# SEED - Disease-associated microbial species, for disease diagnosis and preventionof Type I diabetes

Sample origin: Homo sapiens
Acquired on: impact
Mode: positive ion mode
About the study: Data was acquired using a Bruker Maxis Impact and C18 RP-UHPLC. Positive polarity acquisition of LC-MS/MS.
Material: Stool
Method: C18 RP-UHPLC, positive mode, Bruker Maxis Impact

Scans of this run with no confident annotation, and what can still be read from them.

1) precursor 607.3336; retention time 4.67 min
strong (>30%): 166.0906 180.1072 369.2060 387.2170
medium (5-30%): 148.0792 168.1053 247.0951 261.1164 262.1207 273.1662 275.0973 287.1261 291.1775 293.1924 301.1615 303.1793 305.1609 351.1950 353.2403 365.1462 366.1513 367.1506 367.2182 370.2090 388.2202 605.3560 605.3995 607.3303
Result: Formula candidates: C34H47N4O4S+, score 0.09. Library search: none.

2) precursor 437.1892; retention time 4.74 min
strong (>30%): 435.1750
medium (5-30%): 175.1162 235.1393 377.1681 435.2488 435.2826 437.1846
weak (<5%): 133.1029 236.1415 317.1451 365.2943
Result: Formula candidates: C25H29N2O3S+, score 0.08. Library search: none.

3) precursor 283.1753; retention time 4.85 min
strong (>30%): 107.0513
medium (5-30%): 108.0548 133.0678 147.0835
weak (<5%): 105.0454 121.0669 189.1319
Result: Formula candidates: C16H27O2S+, score 0.09. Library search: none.

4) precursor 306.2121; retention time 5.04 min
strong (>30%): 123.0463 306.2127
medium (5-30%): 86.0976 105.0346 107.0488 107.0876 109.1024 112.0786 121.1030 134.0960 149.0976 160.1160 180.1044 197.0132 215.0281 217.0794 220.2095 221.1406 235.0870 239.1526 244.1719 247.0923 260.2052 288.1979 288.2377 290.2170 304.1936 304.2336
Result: Mass differences fit CH2O2 to 260.2052, C3H2O3 to 220.2095. Small ions: 86.0976 C5H12N+. Formula candidates: C15H32NO3S+, score 0.11. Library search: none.

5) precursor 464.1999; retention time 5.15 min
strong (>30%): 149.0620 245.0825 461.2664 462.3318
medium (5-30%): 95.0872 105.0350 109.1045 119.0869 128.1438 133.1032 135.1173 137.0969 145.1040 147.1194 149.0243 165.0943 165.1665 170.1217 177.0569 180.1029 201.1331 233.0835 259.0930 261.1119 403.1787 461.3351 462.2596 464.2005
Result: Small ions: 135.1173 C10H15+, 128.1438 C8H18N+, 95.0872 C7H11+. No formula scored well. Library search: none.

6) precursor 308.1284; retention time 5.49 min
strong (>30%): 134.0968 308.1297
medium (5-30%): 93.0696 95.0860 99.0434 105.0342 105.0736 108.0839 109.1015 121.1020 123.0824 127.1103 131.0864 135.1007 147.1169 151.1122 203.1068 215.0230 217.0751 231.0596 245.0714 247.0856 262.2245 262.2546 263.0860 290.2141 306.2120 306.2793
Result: Small ions: 121.1020 C9H13+, 109.1015 C8H13+, 95.0860 C7H11+. Formula candidates: C19H18NO3+, score 0.66. Top candidate: [M+H]+ of C19H17NO3. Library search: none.

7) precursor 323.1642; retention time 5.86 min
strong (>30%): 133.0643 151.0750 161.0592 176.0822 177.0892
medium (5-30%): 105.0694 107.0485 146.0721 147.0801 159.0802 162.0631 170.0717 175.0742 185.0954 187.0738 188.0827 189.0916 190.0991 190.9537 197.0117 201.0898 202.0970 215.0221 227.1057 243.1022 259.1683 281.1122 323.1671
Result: Ion formula C21H23O3+; adduct and structure open. A better scan would help confirm this. Estimated probability 0.92.

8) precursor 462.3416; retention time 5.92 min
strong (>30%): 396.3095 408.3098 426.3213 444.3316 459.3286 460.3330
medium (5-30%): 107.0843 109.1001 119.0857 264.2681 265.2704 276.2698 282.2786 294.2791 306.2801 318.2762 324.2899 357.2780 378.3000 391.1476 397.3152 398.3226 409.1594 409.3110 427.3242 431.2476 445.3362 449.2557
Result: Mass differences fit H2O to 444.3316, 2 H2O to 426.3213, 3 H2O to 408.3098, C6H12O6 to 282.2786. Ion C24H48NO7+, likely [M+H]+ of C24H47NO7; structure open. Estimated probability 0.93.
Ranked candidates for C24H47NO7 [M+H]+: CCCCCCCCCCCCCC=CC(O)C(CO)NC(C=O)C(O)C(O)C(O)CO (in silico): 0.07 | CCCCCCCC(CCCCCC=CC(O)C(N)CO)C1OC(CO)C(O)C(O)C1O: 0.05 | CCCCCCCCCCCCCC=CC(O)(C(N)CO)C1OC(CO)C(O)C(O)C1O: 0.04 | something else: 0.84

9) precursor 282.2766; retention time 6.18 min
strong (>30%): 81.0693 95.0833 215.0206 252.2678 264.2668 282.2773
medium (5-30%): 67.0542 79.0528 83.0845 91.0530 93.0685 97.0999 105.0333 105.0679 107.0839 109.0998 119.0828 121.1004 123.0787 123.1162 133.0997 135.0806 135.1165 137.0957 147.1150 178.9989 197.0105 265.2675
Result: Mass differences fit H2O to 264.2668. Ion formula C18H36NO+; adduct and structure open. A better scan would help confirm this. Estimated probability 0.96.

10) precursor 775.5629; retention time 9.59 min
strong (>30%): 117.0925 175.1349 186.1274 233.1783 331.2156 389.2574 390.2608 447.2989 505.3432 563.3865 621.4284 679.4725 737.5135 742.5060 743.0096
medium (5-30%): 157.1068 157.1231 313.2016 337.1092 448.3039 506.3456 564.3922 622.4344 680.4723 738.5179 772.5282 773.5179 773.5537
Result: Small ions: 117.0925 C6H13O2+. No formula scored well. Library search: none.

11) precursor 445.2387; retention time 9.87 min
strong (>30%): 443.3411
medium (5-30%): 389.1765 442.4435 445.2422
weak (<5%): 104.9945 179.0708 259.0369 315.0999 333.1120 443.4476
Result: Tentative composition C20H39NaO7P+. A better scan would help confirm this. Some main peaks are unassigned, so the spectrum may be mixed.

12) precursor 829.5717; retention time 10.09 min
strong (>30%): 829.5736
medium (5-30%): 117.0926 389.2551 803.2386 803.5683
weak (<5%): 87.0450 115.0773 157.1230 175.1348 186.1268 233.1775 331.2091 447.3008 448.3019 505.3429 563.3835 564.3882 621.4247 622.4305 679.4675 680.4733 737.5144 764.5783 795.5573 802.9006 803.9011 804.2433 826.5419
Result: Small ions: 117.0926 C6H13O2+, 87.0450 C4H7O2+. No formula scored well. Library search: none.

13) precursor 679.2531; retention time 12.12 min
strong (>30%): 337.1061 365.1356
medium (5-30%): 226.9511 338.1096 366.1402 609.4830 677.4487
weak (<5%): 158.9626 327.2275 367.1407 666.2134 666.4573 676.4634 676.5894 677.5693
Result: Formula candidates: C40H39O10+, score 0.33. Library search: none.
